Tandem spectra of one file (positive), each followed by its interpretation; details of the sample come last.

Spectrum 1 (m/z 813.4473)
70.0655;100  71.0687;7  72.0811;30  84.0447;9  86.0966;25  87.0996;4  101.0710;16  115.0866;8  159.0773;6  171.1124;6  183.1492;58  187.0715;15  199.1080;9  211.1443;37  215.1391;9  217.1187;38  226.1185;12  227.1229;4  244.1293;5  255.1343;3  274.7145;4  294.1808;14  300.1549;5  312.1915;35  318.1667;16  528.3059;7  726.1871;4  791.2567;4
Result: Fragments with one fitting formula: 86.0966 C5H12N+, 72.0811 C4H10N+, 70.0655 C4H8N+. Often a marker: 86.0966 (leucine or isoleucine immonium), 70.0655 (proline immonium); isomers are possible. RT 294 s.

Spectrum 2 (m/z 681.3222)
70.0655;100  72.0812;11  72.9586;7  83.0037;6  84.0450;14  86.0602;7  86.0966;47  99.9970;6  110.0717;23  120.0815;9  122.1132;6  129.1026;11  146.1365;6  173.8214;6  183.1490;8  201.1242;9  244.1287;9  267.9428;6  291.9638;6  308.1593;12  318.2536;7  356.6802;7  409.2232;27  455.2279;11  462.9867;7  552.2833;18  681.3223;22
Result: Tentatively CC(NC(=O)C(N)C(C)C)C(=O)N1CCCC1C(=O)NC(Cc1ccccc1)C(=O)N1CCCC1C(=O)NC(CCC(=O)O)C(=O)O or a related isomer (C32H46N6O9, [M+Na]+). Another ion of the same compound would help confirm this. Estimated probability 0.69. RT 312 s.

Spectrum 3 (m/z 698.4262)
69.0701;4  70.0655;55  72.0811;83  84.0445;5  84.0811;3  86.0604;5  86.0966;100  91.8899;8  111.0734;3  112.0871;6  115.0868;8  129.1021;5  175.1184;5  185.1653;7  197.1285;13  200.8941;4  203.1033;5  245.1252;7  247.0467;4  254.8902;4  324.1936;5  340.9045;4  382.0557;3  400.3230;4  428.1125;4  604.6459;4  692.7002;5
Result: Fragments with one fitting formula: 86.0966 C5H12N+, 72.0811 C4H10N+, 70.0655 C4H8N+. Often a marker: 86.0966 (leucine or isoleucine immonium), 70.0655 (proline immonium); isomers are possible. RT 314 s.

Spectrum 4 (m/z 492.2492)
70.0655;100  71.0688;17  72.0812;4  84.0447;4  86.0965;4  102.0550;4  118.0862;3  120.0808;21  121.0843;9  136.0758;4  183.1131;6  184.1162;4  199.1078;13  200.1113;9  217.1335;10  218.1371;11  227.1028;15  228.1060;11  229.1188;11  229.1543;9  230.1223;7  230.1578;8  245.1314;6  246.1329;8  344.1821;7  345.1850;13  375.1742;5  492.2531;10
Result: Tentative composition C28H34N3O5+. Estimated probability 0.56. RT 314 s.

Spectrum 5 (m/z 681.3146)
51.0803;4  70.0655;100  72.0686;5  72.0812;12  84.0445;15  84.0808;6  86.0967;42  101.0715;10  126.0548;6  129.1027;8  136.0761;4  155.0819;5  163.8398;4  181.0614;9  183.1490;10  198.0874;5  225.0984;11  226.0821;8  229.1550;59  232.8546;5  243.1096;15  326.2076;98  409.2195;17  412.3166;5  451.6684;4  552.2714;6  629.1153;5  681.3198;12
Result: Fragments with one fitting formula: 86.0967 C5H12N+, 84.0445 C4H6NO+, 70.0655 C4H8N+. Often a marker: 86.0967 (leucine or isoleucine immonium), 84.0445 (glutamate or glutamine fragment), 70.0655 (proline immonium); isomers are possible. RT 317 s.

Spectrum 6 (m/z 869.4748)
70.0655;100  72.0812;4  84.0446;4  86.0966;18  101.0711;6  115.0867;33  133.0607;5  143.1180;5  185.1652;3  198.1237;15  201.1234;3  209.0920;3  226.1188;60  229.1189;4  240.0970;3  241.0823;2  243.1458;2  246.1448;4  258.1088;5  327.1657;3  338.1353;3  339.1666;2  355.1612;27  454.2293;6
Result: Fragments with one fitting formula: 115.0867 C5H11N2O+, 86.0966 C5H12N+, 70.0655 C4H8N+. Often a marker: 86.0966 (leucine or isoleucine immonium), 70.0655 (proline immonium); isomers are possible. RT 319 s.

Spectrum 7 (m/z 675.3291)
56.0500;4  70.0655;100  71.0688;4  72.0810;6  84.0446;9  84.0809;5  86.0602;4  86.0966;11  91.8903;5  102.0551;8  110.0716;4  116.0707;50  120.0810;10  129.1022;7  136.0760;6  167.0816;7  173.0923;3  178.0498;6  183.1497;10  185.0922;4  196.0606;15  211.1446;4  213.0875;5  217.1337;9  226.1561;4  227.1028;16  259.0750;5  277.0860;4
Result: Fragments with one fitting formula: 116.0707 C5H10NO2+, 86.0966 C5H12N+, 70.0655 C4H8N+. Often a marker: 70.0655 (proline immonium); isomers are possible. RT 329 s.

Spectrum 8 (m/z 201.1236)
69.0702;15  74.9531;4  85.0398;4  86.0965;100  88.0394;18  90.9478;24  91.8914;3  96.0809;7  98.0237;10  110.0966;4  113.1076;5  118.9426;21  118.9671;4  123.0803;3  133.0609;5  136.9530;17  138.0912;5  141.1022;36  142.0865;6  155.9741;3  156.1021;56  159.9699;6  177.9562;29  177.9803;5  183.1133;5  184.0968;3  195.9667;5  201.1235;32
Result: Tentative composition C9H17N2O3+. Estimated probability 0.89. RT 336 s.

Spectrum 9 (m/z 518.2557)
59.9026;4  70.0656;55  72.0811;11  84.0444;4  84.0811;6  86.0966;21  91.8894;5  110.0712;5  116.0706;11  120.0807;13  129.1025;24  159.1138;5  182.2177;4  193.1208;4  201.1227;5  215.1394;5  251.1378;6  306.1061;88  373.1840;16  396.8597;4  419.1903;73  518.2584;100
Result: Fragments with one fitting formula: 129.1025 C6H13N2O+, 86.0966 C5H12N+, 70.0656 C4H8N+. Often a marker: 86.0966 (leucine or isoleucine immonium), 70.0656 (proline immonium); isomers are possible. RT 360 s.

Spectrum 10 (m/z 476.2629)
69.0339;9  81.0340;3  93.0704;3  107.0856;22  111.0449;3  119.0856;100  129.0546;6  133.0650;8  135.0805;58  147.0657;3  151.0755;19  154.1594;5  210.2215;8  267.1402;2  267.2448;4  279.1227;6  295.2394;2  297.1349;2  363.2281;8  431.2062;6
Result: Tentative composition C26H38NO7+. Estimated probability 0.61. RT 554 s.

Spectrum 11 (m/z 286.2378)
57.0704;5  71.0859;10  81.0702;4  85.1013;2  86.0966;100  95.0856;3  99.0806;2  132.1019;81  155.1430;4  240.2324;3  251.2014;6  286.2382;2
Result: Tentatively 2-(decanoylamino)hexanoic acid, CCCCCCCCCC(=O)NC(CCCC)C(=O)O or a related isomer (C16H31NO3, [M+H]+). Estimated probability 0.51. RT 694 s.
Structure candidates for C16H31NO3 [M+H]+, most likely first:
Leu-C10:0, CCCCCCCCCC(=O)NC(CC(C)C)C(=O)O, p=0.30
2-(decanoylamino)hexanoic acid, CCCCCCCCCC(=O)NC(CCCC)C(=O)O, p=0.04
2-(decanoylamino)-3-methylpentanoic acid, CCCCCCCCCC(=O)NC(C(=O)O)C(C)CC (in silico), p=0.03
other, p=0.63

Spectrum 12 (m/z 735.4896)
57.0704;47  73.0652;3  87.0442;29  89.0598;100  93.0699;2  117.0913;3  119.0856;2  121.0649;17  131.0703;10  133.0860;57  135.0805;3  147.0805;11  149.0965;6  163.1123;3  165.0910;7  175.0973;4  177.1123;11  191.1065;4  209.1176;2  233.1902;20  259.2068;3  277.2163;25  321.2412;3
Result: [M+H]+ of C38H70O13; best candidate, uncertain: CC(C)(C)CC(C)(C)c1ccc(OCCOCCOCCOCCOCCOCCOCCOCCOCCOCCOCCOCCO)cc1. Likely class: Benzene and substituted derivatives. Estimated probability 0.53. RT 700 s.
Structure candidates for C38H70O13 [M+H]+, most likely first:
CC(C)(C)CC(C)(C)c1ccc(OCCOCCOCCOCCOCCOCCOCCOCCOCCOCCOCCOCCO)cc1, p=0.53
CCCCCCCCc1ccc(OCCOCCOCCOCCOCCOCCOCCOCCOCCOCCOCCOCCO)cc1, p=0.06
other, p=0.41

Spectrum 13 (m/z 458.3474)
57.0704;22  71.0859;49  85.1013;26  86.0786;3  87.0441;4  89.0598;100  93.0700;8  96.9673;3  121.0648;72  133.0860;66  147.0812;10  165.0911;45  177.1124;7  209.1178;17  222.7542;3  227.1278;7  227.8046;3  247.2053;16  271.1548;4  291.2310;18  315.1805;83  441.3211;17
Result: Tentatively CCCCCCCCCc1ccc(OCCOCCOCCOCCOCCO)cc1 or a related isomer (C25H44O6, [M+NH4]+). Estimated probability 0.51. RT 724 s.
Structure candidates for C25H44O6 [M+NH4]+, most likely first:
CCCCCCC(C)(C)c1ccc(OCCOCCOCCOCCOCCO)cc1, p=0.28
CCCCCCCCCc1ccc(OCCOCCOCCOCCOCCO)cc1, p=0.14
other, p=0.58

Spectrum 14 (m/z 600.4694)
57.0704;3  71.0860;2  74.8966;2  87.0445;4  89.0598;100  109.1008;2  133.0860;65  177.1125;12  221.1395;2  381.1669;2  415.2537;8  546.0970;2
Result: Likely Polidocanol, CCCCCCCCCCCCOCCOCCOCCOCCOCCOCCOCCOCCOCCO or a close isomer (C30H62O10, [M+NH4]+). Estimated probability 0.85. RT 725 s.
Structure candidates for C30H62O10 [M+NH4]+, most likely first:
Polidocanol, CCCCCCCCCCCCOCCOCCOCCOCCOCCOCCOCCOCCOCCO, p=0.85
other, p=0.15

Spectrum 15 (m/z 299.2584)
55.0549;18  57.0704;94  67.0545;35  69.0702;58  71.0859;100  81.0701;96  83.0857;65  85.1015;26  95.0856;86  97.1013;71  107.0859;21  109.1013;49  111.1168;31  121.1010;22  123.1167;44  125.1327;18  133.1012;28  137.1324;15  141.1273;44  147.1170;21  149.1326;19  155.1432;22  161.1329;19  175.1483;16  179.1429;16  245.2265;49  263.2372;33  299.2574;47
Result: C18H35O3+; most likely C18H34O3 as [M+H]+. No structure assigned. Likely class: Fatty Acyls. Estimated probability 0.84. RT 731 s.
Structure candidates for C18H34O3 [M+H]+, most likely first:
9-Oxooctadecanoic acid, CCCCCCCCCC(=O)CCCCCCCC(=O)O, p=0.30
10-Oxooctadecanoic acid, CCCCCCCCC(=O)CCCCCCCCC(=O)O, p=0.05
FA 18:1+1O, CCCCCCCCC1OC1CCCCCCCC(=O)O, p=0.04
other, p=0.61

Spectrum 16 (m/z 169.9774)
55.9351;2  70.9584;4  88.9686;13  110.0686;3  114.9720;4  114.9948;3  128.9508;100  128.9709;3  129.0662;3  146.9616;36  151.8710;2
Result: Reads as inorganic or metal-containing ion. Estimated probability 0.80. RT 901 s.

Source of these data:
Organism or sample type: Bacteroides thetaiotaomicron
MS platform: Q Exactive
Study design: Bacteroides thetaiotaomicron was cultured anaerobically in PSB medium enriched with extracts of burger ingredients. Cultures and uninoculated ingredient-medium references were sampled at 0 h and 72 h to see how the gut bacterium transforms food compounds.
Sample: medium: PSB; extract: C18 SPE, methanol-water (1:1); time: 0 h; strain: VPI-5482; treatment: Cheese extract; method: C18 reverse phase, positive mode, Q Exactive
Project: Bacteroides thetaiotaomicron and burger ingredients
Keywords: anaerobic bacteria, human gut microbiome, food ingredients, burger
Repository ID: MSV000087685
